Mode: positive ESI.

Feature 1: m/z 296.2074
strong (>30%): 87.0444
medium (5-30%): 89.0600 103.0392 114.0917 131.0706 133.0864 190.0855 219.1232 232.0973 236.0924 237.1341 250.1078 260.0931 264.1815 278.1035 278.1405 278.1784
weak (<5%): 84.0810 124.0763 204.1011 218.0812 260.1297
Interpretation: Tentative composition C13H30NO6+. Confidence 0.75. Retention time: 211 s.
Peak assignments: 87.0444 C4H7O2+; 89.0600 C4H9O2+; 103.0392 C4H7O3+; 131.0706 C6H11O3+; 219.1232 C10H19O5+; 237.1341 C10H21O6+; 264.1815 C12H26NO5+

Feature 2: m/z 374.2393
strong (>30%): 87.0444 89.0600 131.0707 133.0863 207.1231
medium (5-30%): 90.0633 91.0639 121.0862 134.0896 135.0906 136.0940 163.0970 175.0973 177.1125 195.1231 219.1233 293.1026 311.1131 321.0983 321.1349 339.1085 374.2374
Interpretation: Ion C15H36NO9+, likely [M+NH4]+ of C15H32O9; structure open. Likely class: Organooxygen compounds. This scan alone may not settle the call. Confidence 0.87. Retention time: 212 s.
Peak assignments: 87.0444 C4H7O2+; 89.0600 C4H9O2+; 121.0862 C5H13O3+; 131.0707 C6H11O3+; 163.0970 C7H15O4+; 175.0973 C8H15O4+; 177.1125 C8H17O4+; 195.1231 C8H19O5+; 374.2374 precursor
Possible structures for C15H32O9 [M+NH4]+ (probability): 13% OCCOCCOCCOCCOCCOCCOCC(O)CO; 87% not listed

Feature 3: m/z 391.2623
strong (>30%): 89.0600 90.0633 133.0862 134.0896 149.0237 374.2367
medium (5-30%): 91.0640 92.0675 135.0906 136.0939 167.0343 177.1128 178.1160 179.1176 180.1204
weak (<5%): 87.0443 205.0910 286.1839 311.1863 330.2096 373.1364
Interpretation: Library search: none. Candidate ion formulas, none certain: C19H39N2O4S+ 0.60. If right, neutral C19H38N2O4S, [M+H]+. Under C19H39N2O4S+: main product ions: 374.2367 C19H36NO4S+, 179.1176 C10H15N2O+, 167.0343 C8H7O4+, 149.0237 C8H5O3+. Precursor loses NH3 to 374.2367. Retention time: 213 s.

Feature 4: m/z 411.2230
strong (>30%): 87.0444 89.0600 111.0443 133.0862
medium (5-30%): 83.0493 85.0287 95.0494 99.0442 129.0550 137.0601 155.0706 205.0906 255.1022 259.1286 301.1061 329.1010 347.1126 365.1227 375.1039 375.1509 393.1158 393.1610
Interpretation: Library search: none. Candidate ion formulas, none certain: C18H35O10+ 0.28. Low-mass fragments fit 155.0706 C8H11O3+, 137.0601 C8H9O2+, 129.0550 C6H9O3+, 111.0443 C6H7O2+, 99.0442 C5H7O2+, 95.0494 C6H7O+, 89.0600 C4H9O2+, 87.0444 C4H7O2+, 85.0287 C4H5O2+, 83.0493 C5H7O+. Often a marker: 89.0600 (polyethylene glycol unit); isomers are possible. Retention time: 214 s.

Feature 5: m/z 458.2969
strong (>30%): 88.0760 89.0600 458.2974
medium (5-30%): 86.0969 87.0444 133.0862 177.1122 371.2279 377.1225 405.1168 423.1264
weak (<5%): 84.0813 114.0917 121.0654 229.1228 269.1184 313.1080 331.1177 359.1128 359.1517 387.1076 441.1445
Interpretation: Ion C20H44NO10+, likely [M+H]+ of C20H43NO10; structure open. Confidence 0.82. Retention time: 214 s.
Peak assignments: 84.0813 C5H10N+; 86.0969 C5H12N+; 87.0444 C4H7O2+; 88.0760 C4H10NO+; 89.0600 C4H9O2+; 114.0917 C6H12NO+; 121.0654 C8H9O+; 177.1122 C8H17O4+; 229.1228 C15H17O2+; 371.2279 C16H35O9+; 458.2974 precursor

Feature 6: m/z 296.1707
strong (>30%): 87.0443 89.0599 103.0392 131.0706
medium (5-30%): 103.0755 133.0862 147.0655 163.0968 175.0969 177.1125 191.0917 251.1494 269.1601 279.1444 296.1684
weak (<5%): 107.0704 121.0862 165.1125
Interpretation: [M+NH4]+ of C12H22O7; best candidate, uncertain: 1,4,7,10,13,16-hexaoxacyclooctadecan-2-one, O=C1COCCOCCOCCOCCOCCO1. Confidence 0.66. Retention time: 214 s.
Peak assignments: 87.0443 C4H7O2+; 89.0599 C4H9O2+; 103.0392 C4H7O3+; 103.0755 C5H11O2+; 131.0706 C6H11O3+; 147.0655 C6H11O4+; 163.0968 C7H15O4+; 165.1125 C7H17O4+; 175.0969 C8H15O4+; 177.1125 C8H17O4+; 191.0917 C8H15O5+; 251.1494 C11H23O6+; 269.1601 C11H25O7+; 279.1444 C12H23O7+; 296.1684 precursor
Possible structures for C12H22O7 [M+NH4]+ (probability): 66% 1,4,7,10,13,16-hexaoxacyclooctadecan-2-one, O=C1COCCOCCOCCOCCOCCO1; 34% not listed

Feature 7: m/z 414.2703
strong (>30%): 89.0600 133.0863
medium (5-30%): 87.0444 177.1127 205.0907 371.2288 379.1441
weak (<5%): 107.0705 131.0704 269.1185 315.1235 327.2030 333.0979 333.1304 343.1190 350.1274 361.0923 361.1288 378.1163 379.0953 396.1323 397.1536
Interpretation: Ion C18H40NO9+, likely [M+NH4]+ of C18H36O9; structure open. Confidence 0.85. Retention time: 216 s.
Peak assignments: 87.0444 C4H7O2+; 89.0600 C4H9O2+; 177.1127 C8H17O4+; 371.2288 C16H35O9+
Possible structures (probability): 7% C=COCCOCCOCCOCCOCCOCCOCCOCCO as [M+NH4]+; 5% NCCOCCOCCOCCOCCOCCOCCOCCOCCO as [M+H]+; 88% not listed

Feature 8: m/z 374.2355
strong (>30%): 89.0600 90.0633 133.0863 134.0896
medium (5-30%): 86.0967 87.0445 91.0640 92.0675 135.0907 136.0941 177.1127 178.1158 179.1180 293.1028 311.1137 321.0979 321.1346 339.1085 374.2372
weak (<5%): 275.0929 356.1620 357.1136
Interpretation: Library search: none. No confident formula. Low-mass fragments fit 89.0600 C4H9O2+, 87.0445 C4H7O2+, 86.0967 C5H12N+. Often a marker: 89.0600 (polyethylene glycol unit); isomers are possible. Retention time: 216 s.

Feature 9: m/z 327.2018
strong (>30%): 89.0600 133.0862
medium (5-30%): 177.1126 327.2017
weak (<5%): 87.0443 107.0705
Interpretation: Tentatively heptaethylene glycol, OCCOCCOCCOCCOCCOCCOCCO or a related isomer (C14H30O8, [M+H]+). Confidence 0.69. Retention time: 217 s.
Peak assignments: 89.0600 C4H9O2+; 177.1126 C8H17O4+; 327.2017 precursor
Possible structures for C14H30O8 [M+H]+ (probability): 14% heptaethylene glycol, OCCOCCOCCOCCOCCOCCOCCO; 86% not listed

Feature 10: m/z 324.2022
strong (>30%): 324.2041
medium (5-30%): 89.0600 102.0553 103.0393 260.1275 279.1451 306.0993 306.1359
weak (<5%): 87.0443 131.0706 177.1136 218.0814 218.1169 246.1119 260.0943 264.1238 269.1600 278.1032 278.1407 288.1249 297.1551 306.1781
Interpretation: Tentative composition C14H30NO7+. Another ion of the same compound would help confirm this. Retention time: 218 s.

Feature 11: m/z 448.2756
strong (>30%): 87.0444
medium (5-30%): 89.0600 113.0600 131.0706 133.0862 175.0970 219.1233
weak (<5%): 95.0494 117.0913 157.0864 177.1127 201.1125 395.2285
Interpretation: Tentative composition C18H42NO11+. Confidence 0.66. Retention time: 218 s.
Peak assignments: 87.0444 C4H7O2+; 89.0600 C4H9O2+; 95.0494 C6H7O+; 113.0600 C6H9O2+; 131.0706 C6H11O3+; 175.0970 C8H15O4+; 219.1233 C10H19O5+; 395.2285 C18H35O9+

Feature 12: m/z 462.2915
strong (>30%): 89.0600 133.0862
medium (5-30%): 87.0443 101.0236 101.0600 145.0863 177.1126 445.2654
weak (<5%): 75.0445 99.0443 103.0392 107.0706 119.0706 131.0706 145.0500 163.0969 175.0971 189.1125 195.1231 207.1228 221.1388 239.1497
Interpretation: Tentatively OCCOCCOCCOCCOCCOCCOCCOCCOCCOCO or a related isomer (C19H40O11, [M+NH4]+). Confidence 0.51. Retention time: 219 s.
Peak assignments: 87.0443 C4H7O2+; 89.0600 C4H9O2+; 99.0443 C5H7O2+; 101.0236 C4H5O3+; 101.0600 C5H9O2+; 103.0392 C4H7O3+; 131.0706 C6H11O3+; 145.0863 C7H13O3+; 163.0969 C7H15O4+; 177.1126 C8H17O4+; 239.1497 C10H23O6+; 445.2654 C19H41O11+
Possible structures for C19H40O11 [M+NH4]+ (probability): 8% OCCOCCOCCOCCOCCOCCOCCOCCOCC(O)CO (in silico); 3% OCCOCCOCCOCCOCCOCCOCCOCCOCCOCO; 89% not listed

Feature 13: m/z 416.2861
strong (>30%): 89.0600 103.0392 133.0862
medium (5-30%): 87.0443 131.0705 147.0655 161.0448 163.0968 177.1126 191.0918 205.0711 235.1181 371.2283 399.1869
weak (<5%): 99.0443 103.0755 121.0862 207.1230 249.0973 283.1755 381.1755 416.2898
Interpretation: Ion C18H42NO9+, likely [M+NH4]+ of C18H38O9; structure open. Likely class: Organooxygen compounds. Confidence 0.75. Retention time: 220 s.
Peak assignments: 87.0443 C4H7O2+; 89.0600 C4H9O2+; 103.0392 C4H7O3+; 103.0755 C5H11O2+; 131.0705 C6H11O3+; 147.0655 C6H11O4+; 161.0448 C6H9O5+; 163.0968 C7H15O4+; 177.1126 C8H17O4+; 191.0918 C8H15O5+; 205.0711 C8H13O6+; 207.1230 C9H19O5+; 371.2283 C16H35O9+; 416.2898 precursor

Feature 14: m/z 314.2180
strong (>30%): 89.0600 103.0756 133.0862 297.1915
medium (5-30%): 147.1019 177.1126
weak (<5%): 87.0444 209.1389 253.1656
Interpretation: [M+NH4]+ of C13H28O7, probably hexaethylene glycol monomethyl ether, COCCOCCOCCOCCOCCOCCO. Likely class: Organooxygen compounds. Confidence 0.80. Retention time: 220 s.
Peak assignments: 89.0600 C4H9O2+; 103.0756 C5H11O2+; 147.1019 C7H15O3+; 297.1915 C13H29O7+
Possible structures for C13H28O7 [M+NH4]+ (probability): 80% hexaethylene glycol monomethyl ether, COCCOCCOCCOCCOCCOCCO; 20% not listed

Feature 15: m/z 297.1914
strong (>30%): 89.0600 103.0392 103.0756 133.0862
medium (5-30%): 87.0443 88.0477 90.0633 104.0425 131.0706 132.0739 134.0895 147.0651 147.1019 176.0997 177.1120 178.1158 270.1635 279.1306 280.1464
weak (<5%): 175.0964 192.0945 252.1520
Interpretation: [M+H]+ of C13H28O7; best candidate, uncertain: hexaethylene glycol monomethyl ether, COCCOCCOCCOCCOCCOCCO. Likely class: Organooxygen compounds. Confidence 0.53. Retention time: 220 s.
Peak assignments: 87.0443 C4H7O2+; 89.0600 C4H9O2+; 103.0392 C4H7O3+; 103.0756 C5H11O2+; 131.0706 C6H11O3+; 147.0651 C6H11O4+; 147.1019 C7H15O3+; 177.1120 C8H17O4+
Possible structures for C13H28O7 [M+H]+ (probability): 53% hexaethylene glycol monomethyl ether, COCCOCCOCCOCCOCCOCCO; 47% not listed

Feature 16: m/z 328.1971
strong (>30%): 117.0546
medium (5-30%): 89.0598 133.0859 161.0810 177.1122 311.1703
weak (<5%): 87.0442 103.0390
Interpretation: [M+NH4]+ of C13H26O8, probably COC(=O)COCCOCCOCCOCCOCCO. Likely class: Carboxylic acids and derivatives. Confidence 0.73. Retention time: 221 s.
Peak assignments: 89.0598 C4H9O2+; 117.0546 C5H9O3+; 161.0810 C7H13O4+; 177.1122 C8H17O4+; 311.1703 C13H27O8+
Possible structures for C13H26O8 [M+NH4]+ (probability): 73% COC(=O)COCCOCCOCCOCCOCCO; 27% not listed

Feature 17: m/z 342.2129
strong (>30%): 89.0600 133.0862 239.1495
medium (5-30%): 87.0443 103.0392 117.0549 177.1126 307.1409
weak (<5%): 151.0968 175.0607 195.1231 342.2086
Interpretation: Ion C14H32NO8+, likely [M+NH4]+ of C14H28O8; structure open. Confidence 0.85. Retention time: 222 s.
Peak assignments: 87.0443 C4H7O2+; 89.0600 C4H9O2+; 103.0392 C4H7O3+; 117.0549 C5H9O3+; 151.0968 C6H15O4+; 177.1126 C8H17O4+; 239.1495 C10H23O6+
Possible structures for C14H28O8 [M+NH4]+ (probability): 5% COC(=O)CCOCCOCCOCCOCCOCCO; 4% CC(C)(OCCOCCOCCOCCOCCO)C(=O)O (in silico); 3% formylmethyl hexaethylene glycol, O=CCOCCOCCOCCOCCOCCOCCO; 88% not listed

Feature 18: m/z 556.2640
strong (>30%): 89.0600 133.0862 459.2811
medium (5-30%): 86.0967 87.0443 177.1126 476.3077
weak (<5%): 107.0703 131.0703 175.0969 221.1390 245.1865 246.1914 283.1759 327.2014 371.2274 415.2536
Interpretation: [M+NH4]+ of C20H42O14S; best candidate, uncertain: O=S(=O)(O)OCCOCCOCCOCCOCCOCCOCCOCCOCCOCCO. Likely class: Organic sulfuric acids and derivatives. Confidence 0.65. Retention time: 222 s.
Peak assignments: 87.0443 C4H7O2+; 89.0600 C4H9O2+; 177.1126 C8H17O4+; 221.1390 C10H21O5+; 459.2811 C20H43O11+
Possible structures for C20H42O14S [M+NH4]+ (probability): 65% O=S(=O)(O)OCCOCCOCCOCCOCCOCCOCCOCCOCCOCCO; 35% not listed

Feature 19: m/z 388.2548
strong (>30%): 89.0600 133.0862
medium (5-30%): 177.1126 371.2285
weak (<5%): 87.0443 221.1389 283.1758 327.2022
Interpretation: [M+NH4]+ of C16H34O9; best candidate, uncertain: Octaethylene glycol, OCCOCCOCCOCCOCCOCCOCCOCCO. Likely class: Organooxygen compounds. Confidence 0.59. Retention time: 223 s.
Peak assignments: 87.0443 C4H7O2+; 89.0600 C4H9O2+; 177.1126 C8H17O4+; 371.2285 C16H35O9+
Possible structures for C16H34O9 [M+NH4]+ (probability): 59% Octaethylene glycol, OCCOCCOCCOCCOCCOCCOCCOCCO; 41% not listed

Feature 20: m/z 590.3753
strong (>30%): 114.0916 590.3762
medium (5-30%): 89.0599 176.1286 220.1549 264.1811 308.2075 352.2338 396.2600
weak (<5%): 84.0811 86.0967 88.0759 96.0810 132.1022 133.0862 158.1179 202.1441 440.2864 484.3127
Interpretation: Tentative composition C26H56NO13+. Confidence 0.53. Retention time: 228 s.
Peak assignments: 84.0811 C5H10N+; 88.0759 C4H10NO+; 89.0599 C4H9O2+; 114.0916 C6H12NO+; 132.1022 C6H14NO2+; 176.1286 C8H18NO3+; 220.1549 C10H22NO4+; 264.1811 C12H26NO5+; 308.2075 C14H30NO6+; 352.2338 C16H34NO7+; 396.2600 C18H38NO8+; 440.2864 C20H42NO9+; 484.3127 C22H46NO10+; 590.3762 precursor
Possible structures for C26H55NO13 [M+H]+ (probability): 6% OCCOCCOCCOCCOCCOCCNCCOCCOCCOCCOCCOCCOCCO; 5% NCCOCCOCCOCCOCCOCCOCCOCCOCCOCCOCCOCCOCCO; 89% not listed

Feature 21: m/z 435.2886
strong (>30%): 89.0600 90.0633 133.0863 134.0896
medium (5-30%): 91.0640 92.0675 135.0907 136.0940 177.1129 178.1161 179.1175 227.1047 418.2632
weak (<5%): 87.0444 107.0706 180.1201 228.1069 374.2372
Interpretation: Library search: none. No confident formula. Precursor loses NH3 to 418.2632. Low-mass fragments fit 89.0600 C4H9O2+. Often a marker: 89.0600 (polyethylene glycol unit); isomers are possible. Retention time: 229 s.

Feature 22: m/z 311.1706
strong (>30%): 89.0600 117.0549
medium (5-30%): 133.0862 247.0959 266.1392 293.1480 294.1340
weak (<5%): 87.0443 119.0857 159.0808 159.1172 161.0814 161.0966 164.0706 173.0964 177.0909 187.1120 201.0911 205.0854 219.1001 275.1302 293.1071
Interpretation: Tentatively COC(=O)COCCOCCOCCOCCOCCO or a related isomer (C13H26O8, [M+H]+). Confidence 0.51. Retention time: 231 s.
Peak assignments: 89.0600 C4H9O2+; 117.0549 C5H9O3+; 161.0814 C7H13O4+
Possible structures for C13H26O8 [M+H]+ (probability): 21% COC(=O)COCCOCCOCCOCCOCCO; 79% not listed

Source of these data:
Source given for the study: environmental samples
Mass spectrometer: Q Exactive
Study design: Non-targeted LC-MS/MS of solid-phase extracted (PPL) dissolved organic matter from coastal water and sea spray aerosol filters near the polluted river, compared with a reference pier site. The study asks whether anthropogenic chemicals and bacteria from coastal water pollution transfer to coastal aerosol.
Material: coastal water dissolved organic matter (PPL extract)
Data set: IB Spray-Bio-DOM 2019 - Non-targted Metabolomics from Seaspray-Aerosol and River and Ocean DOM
